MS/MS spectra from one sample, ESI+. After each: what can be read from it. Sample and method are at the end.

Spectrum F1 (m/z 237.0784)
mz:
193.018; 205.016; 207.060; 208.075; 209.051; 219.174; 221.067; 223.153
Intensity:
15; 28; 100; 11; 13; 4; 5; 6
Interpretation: Reads as siloxane background ion. This scan alone may not settle the call. Confidence 0.93. Observed at 683 s.

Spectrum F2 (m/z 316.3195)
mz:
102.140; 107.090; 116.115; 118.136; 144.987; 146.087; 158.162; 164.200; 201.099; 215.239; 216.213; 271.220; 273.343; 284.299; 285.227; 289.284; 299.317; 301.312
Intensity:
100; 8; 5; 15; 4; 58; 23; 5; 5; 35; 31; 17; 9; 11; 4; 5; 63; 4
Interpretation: Best ion formula, uncertain: C19H42NO2+. This scan alone may not settle the call. Much of the strong signal is not assigned to this ion. Observed at 684 s.

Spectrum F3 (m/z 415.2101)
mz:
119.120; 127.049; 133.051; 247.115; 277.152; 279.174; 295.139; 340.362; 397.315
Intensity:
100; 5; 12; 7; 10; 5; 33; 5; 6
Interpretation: Best ion formula, uncertain: C22H32NaO6+. This scan alone may not settle the call. Much of the strong signal is not assigned to this ion. Observed at 684 s.

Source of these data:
Source: Homo sapiens
MS platform: LTQ Orbitrap Velos (Thermo Scientific)
Material: maternal plasma
Project: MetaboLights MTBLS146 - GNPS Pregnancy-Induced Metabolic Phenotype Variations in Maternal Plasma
Tags: Homo sapiens
